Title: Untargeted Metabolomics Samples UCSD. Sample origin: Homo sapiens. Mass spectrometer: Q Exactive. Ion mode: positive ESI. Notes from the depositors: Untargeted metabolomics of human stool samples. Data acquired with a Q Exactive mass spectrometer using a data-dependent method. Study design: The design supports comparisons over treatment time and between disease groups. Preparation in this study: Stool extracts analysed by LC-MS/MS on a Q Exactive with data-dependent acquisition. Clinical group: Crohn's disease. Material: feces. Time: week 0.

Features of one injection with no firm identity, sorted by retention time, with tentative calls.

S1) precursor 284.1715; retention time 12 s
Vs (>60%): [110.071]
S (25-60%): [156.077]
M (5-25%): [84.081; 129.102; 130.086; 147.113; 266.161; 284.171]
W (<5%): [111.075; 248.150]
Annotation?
Mass differences fit H2O to 266.161. [M+H]+ of C12H21N5O3; a weak lead is Histidinyl-Lysine, NCCCCC(NC(=O)C(N)Cc1c[nH]cn1)C(=O)O or something close to it. Likely class: Carboxylic acids and derivatives. Confidence 0.54.
Structure candidates for C12H21N5O3 [M+H]+, most likely first: Histidinyl-Lysine, NCCCCC(NC(=O)C(N)Cc1c[nH]cn1)C(=O)O, p=0.54; something else, p=0.46

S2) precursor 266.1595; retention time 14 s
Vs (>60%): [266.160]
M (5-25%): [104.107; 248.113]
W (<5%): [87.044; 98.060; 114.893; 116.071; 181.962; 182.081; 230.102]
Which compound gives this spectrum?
Mass differences fit C6H10O5 to 104.107. [M]+ of C11H24NO6; a weak lead is C[N+](C)(C)CCOC1OC(CO)C(O)C(O)C1O or something close to it. Likely class: Organooxygen compounds. Confidence 0.61.
Structure candidates for C11H24NO6 [M]+, most likely first: C[N+](C)(C)CCOC1OC(CO)C(O)C(O)C1O, p=0.61; C[N+](C)(C)CCOCC1OC(O)C(O)C(O)C1O, p=0.04; something else, p=0.35

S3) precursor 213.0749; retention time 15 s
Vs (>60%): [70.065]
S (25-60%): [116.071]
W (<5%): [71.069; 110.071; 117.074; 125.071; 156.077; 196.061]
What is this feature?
[M+K]+ of C6H14N4O2; best candidate, uncertain: Arginine, NC(N)=NCCCC(N)C(=O)O. A better scan would help confirm this. Confidence 0.53.
Structure candidates for C6H14N4O2 [M+K]+, most likely first: Arginine, NC(N)=NCCCC(N)C(=O)O, p=0.53; something else, p=0.47

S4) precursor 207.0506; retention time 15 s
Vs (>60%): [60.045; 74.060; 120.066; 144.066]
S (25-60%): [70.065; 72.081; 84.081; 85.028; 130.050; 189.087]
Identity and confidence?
By mass alone: 144.066 C6H10NO3+, 130.050 C5H8NO3+, 85.028 C4H5O2+, 60.045 C2H6NO+.

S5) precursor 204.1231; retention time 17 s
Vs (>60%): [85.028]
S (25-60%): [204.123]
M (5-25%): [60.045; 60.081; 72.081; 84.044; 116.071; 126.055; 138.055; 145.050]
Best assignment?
Mass differences fit C3H9N to 145.050, C5H8O4 to 72.081. [M]+ of C9H18NO4; a weak lead is Acetylcarnitine, CC(=O)OC(CC(=O)O)C[N+](C)(C)C or something close to it. Confidence 0.55.
Structure candidates for C9H18NO4 [M+H]+, most likely first: Acetylcarnitine, CC(=O)OC(CC(=O)O)C[N+](C)(C)C, p=0.30; something else, p=0.70

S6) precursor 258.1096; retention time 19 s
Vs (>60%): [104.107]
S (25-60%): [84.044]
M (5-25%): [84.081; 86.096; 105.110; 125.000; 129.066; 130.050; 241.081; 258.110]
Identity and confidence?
Tentative composition C8H21NO6P+. Confidence 0.75.

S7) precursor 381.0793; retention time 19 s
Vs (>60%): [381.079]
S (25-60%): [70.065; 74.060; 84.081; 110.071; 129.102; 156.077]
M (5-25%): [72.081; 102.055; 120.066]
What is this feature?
By mass alone: 156.077 C6H10N3O2+, 129.102 C6H13N2O+, 120.066 C4H10NO3+, 110.071 C5H8N3+, 84.081 C5H10N+, 74.060 C3H8NO+, 72.081 C4H10N+, 70.065 C4H8N+. Possible markers: 110.071 (histidine immonium), 84.081 (lysine or pipecolate immonium), 70.065 (proline immonium).

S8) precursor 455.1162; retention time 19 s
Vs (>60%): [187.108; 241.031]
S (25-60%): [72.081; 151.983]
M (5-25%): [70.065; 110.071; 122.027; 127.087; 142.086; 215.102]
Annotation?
By mass alone: 142.086 C7H12NO2+, 127.087 C6H11N2O+, 110.071 C5H8N3+, 72.081 C4H10N+, 70.065 C4H8N+. Tentative formulas, best first: C17H23N6O5S2+ (96% of fragment height).

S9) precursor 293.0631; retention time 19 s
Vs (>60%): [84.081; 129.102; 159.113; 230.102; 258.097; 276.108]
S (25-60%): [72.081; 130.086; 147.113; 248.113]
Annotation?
By mass alone: 130.086 C6H12NO2+, 129.102 C6H13N2O+, 84.081 C5H10N+, 72.081 C4H10N+. Possible markers: 84.081 (lysine or pipecolate immonium).

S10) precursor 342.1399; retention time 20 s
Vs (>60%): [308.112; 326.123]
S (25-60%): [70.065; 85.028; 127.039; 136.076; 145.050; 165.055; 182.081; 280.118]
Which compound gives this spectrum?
Tentative composition C12H24NO10+. A better scan would help confirm this. Confidence 0.84.

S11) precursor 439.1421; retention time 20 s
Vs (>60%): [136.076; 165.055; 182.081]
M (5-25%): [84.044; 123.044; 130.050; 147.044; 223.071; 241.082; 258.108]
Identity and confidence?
Ion formula C15H28NaO13+; adduct and structure open. Another ion of the same compound would help confirm this. Much of the strong signal is not assigned to this ion.

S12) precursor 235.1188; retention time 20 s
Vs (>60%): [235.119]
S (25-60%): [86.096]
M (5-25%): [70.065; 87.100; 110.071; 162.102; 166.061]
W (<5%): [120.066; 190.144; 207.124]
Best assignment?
Mass differences fit CO to 207.124. [M+H]+ of C11H14N4O2, probably Cyclo(his-pro), O=C1C(Cc2cnc[nH]2)N=C(O)C2CCCN12. Likely class: Carboxylic acids and derivatives. Confidence 0.76.
Structure candidates for C11H14N4O2 [M+H]+, most likely first: Cyclo(his-pro), O=C1C(Cc2cnc[nH]2)N=C(O)C2CCCN12, p=0.76; something else, p=0.24

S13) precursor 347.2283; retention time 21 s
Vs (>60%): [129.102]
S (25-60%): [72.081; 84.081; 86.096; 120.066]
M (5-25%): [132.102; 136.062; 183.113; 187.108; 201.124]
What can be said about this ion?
[M+H]+ of C15H30N4O5; a weak lead is Lys-Ile-Ser, CCC(C)C(NC(=O)C(N)CCCCN)C(=O)NC(CO)C(=O)O or something close to it. Likely class: Polypeptides. Confidence 0.51.

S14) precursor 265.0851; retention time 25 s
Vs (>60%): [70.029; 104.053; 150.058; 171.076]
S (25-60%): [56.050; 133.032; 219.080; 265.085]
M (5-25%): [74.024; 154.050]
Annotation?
Mass differences fit CH2O2 to 219.080. [M+H]+ of C9H16N2O5S, probably CSCCC(NC(=O)CC(N)C(=O)O)C(=O)O. Confidence 0.79.
Structure candidates for C9H16N2O5S [M+H]+, most likely first: CSCCC(NC(=O)CC(N)C(=O)O)C(=O)O, p=0.79; something else, p=0.21

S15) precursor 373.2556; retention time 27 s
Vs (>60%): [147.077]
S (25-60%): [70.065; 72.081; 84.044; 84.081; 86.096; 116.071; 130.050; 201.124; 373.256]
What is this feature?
C16H33N6O4+; most likely C16H32N6O4 as [M+H]+. No structure assigned. A better scan would help confirm this. Confidence 0.92.
Structure candidates for C16H32N6O4 [M+H]+, most likely first: Arg-Val-Val, CC(C)C(NC(=O)C(NC(=O)C(N)CCCN=C(N)N)C(C)C)C(=O)O, p=0.45; something else, p=0.55

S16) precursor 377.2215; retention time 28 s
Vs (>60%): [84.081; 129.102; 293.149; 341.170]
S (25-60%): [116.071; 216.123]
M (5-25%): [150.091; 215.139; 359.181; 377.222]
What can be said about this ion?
By mass alone: 150.091 C9H12NO+, 129.102 C6H13N2O+, 116.071 C5H10NO2+, 84.081 C5H10N+. Possible markers: 84.081 (lysine or pipecolate immonium).

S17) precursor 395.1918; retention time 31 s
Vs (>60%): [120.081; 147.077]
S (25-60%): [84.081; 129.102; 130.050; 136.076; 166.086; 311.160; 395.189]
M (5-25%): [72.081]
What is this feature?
[M+H]+ of C18H26N4O6; a weak lead is Thr-Phe-Gln, CC(O)C(N)C(=O)NC(Cc1ccccc1)C(=O)NC(CCC(N)=O)C(=O)O or something close to it. Likely class: Polypeptides. Confidence 0.52.
Structure candidates for C18H26N4O6 [M+H]+, most likely first: Thr-Phe-Gln, CC(O)C(N)C(=O)NC(Cc1ccccc1)C(=O)NC(CCC(N)=O)C(=O)O, p=0.09; Phe-Thr-Gln, CC(O)C(NC(=O)C(N)Cc1ccccc1)C(=O)NC(CCC(N)=O)C(=O)O, p=0.06; something else, p=0.85

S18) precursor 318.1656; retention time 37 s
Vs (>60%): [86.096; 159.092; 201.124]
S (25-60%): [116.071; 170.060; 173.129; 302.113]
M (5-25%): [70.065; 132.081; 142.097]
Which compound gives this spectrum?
C13H24N3O6+; most likely C13H23N3O6 as [M+H]+. No structure assigned. A better scan would help confirm this. Confidence 0.90.
Structure candidates for C13H23N3O6 [M+H]+, most likely first: Asp-Ile-Ala, CCC(C)C(NC(=O)C(N)CC(=O)O)C(=O)NC(C)C(=O)O, p=0.15; Leu-Asp-Ala, CC(C)CC(N)C(=O)NC(CC(=O)O)C(=O)NC(C)C(=O)O, p=0.08; Asp-Leu-Ala, CC(C)CC(NC(=O)C(N)CC(=O)O)C(=O)NC(C)C(=O)O, p=0.07; Ile-Asp-Ala, CCC(C)C(N)C(=O)NC(CC(=O)O)C(=O)NC(C)C(=O)O, p=0.04; something else, p=0.66

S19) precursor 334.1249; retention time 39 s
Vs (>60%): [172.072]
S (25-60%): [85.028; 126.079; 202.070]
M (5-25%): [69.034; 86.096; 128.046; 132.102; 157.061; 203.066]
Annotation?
Mass differences fit C6H10O5 to 172.072. By mass alone: 172.072 C6H10N3O3+, 157.061 C6H9N2O3+, 132.102 C6H14NO2+, 86.096 C5H12N+, 85.028 C4H5O2+, 69.034 C4H5O+. Possible markers: 86.096 (leucine or isoleucine immonium).

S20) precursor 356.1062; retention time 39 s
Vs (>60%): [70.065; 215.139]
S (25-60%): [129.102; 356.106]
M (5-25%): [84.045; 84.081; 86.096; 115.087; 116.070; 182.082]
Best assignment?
By mass alone: 129.102 C6H13N2O+, 116.070 C5H10NO2+, 115.087 C5H11N2O+, 86.096 C5H12N+, 84.081 C5H10N+, 84.045 C4H6NO+, 70.065 C4H8N+. Possible markers: 70.065 (proline immonium).

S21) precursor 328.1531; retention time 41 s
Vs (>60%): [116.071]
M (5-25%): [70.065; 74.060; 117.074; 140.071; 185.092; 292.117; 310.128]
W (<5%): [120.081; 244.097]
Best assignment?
By mass alone: 140.071 C7H10NO2+, 116.071 C5H10NO2+, 74.060 C3H8NO+, 70.065 C4H8N+. Possible markers: 70.065 (proline immonium). Tentative formulas, best first: C11H26N3O6S+ (79% of fragment height).

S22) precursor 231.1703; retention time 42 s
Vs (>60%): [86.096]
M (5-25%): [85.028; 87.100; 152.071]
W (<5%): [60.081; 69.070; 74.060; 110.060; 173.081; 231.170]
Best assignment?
C11H23N2O3+; most likely C11H22N2O3 as [M+H]+. No structure assigned. Likely class: Carboxylic acids and derivatives. Confidence 0.94.
Structure candidates for C11H22N2O3 [M+H]+, most likely first: H-Ile-Val-OH, CCC(C)C(N)C(=O)NC(C(=O)O)C(C)C, p=0.11; Leucylvaline, CC(C)CC(N)C(=O)NC(C(=O)O)C(C)C, p=0.05; something else, p=0.84

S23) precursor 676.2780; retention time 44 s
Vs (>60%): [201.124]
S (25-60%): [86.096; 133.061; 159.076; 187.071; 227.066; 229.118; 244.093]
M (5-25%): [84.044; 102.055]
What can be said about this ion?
Ion formula C26H42N7O14+; adduct and structure open. Likely class: Polypeptides. A better scan would help confirm this. Confidence 0.91.

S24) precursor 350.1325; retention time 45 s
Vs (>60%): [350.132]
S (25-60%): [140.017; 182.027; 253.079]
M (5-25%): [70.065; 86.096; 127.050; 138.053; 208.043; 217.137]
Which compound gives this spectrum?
By mass alone: 127.050 C5H7N2O2+, 86.096 C5H12N+, 70.065 C4H8N+. Possible markers: 86.096 (leucine or isoleucine immonium), 70.065 (proline immonium).

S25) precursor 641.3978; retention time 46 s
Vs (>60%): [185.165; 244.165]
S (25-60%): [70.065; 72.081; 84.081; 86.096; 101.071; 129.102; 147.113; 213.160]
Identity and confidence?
By mass alone: 147.113 C6H15N2O2+, 129.102 C6H13N2O+, 101.071 C4H9N2O+, 86.096 C5H12N+, 84.081 C5H10N+, 72.081 C4H10N+, 70.065 C4H8N+. Possible markers: 86.096 (leucine or isoleucine immonium), 84.081 (lysine or pipecolate immonium), 70.065 (proline immonium).

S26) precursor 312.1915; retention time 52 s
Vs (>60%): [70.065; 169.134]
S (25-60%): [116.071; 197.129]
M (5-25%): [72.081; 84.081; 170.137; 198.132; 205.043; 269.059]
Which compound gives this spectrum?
[M+H]+ of C15H25N3O4; a weak lead is Pro-Val-Pro, CC(C)C(NC(=O)C1CCCN1)C(=O)N1CCCC1C(=O)O or something close to it. Likely class: Carboxylic acids and derivatives. Confidence 0.59.
Structure candidates for C15H25N3O4 [M+H]+, most likely first: Pro-Val-Pro, CC(C)C(NC(=O)C1CCCN1)C(=O)N1CCCC1C(=O)O, p=0.59; Val-pro-pro, CC(C)C(N)C(=O)N1CCCC1C(=O)N1CCCC1C(=O)O, p=0.06; something else, p=0.35

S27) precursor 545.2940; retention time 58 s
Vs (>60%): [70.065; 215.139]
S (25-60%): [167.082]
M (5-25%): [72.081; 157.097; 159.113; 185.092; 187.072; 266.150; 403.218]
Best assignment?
C23H41N6O9+; most likely C23H40N6O9 as [M+H]+. No structure assigned. Confidence 0.76.

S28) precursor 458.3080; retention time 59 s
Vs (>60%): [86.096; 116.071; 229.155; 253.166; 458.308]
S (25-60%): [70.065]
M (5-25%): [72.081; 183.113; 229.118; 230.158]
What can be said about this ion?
By mass alone: 116.071 C5H10NO2+, 86.096 C5H12N+, 72.081 C4H10N+, 70.065 C4H8N+. Possible markers: 86.096 (leucine or isoleucine immonium), 70.065 (proline immonium).

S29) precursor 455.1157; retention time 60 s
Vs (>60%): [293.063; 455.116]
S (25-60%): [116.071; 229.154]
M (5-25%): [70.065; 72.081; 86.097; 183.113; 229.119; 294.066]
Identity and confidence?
Mass differences fit C6H10O5 to 293.063. By mass alone: 116.071 C5H10NO2+, 86.097 C5H12N+, 72.081 C4H10N+, 70.065 C4H8N+. Possible markers: 86.097 (leucine or isoleucine immonium).

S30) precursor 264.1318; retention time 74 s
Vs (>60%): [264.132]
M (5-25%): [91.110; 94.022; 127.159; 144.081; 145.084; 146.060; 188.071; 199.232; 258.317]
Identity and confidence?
Tentative composition C11H19N3NaO3+. Another ion of the same compound would help confirm this.

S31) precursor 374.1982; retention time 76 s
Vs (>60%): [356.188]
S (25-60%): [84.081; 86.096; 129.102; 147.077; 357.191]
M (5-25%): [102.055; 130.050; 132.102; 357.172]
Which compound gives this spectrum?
Mass differences fit NH3 to 357.172, H2O to 356.188. By mass alone: 147.077 C5H11N2O3+, 132.102 C6H14NO2+, 130.050 C5H8NO3+, 129.102 C6H13N2O+, 102.055 C4H8NO2+, 86.096 C5H12N+, 84.081 C5H10N+. Possible markers: 86.096 (leucine or isoleucine immonium), 84.081 (lysine or pipecolate immonium).

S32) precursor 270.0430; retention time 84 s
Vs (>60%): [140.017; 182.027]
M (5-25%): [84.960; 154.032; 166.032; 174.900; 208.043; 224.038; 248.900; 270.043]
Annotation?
Mass differences fit CH2O2 to 224.038. [M+H]+ of C11H11NO5S; best candidate, uncertain: 3-(5-acetamido-2-hydroxyphenyl)sulfanyl-2-oxopropanoic acid, CC(=O)Nc1ccc(O)c(SCC(=O)C(=O)O)c1. Confidence 0.53.
Structure candidates for C11H11NO5S [M+H]+, most likely first: 3-(5-acetamido-2-hydroxyphenyl)sulfanyl-2-oxopropanoic acid, CC(=O)Nc1ccc(O)c(SCC(=O)C(=O)O)c1, p=0.53; something else, p=0.47

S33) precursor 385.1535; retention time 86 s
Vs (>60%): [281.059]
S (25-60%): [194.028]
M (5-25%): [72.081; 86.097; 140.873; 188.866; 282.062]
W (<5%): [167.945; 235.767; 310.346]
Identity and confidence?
By mass alone: 86.097 C5H12N+, 72.081 C4H10N+. Possible markers: 86.097 (leucine or isoleucine immonium).

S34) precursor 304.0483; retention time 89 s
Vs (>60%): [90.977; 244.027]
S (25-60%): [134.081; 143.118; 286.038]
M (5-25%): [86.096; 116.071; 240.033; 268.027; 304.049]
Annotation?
Mass differences fit H2O to 286.038, 2 H2O to 268.027, C2H4O2 to 244.027, CH2O2 + H2O to 240.033. C11H14NO7S+; most likely C11H13NO7S as [M+H]+. No structure assigned. A better scan would help confirm this. Confidence 0.83.
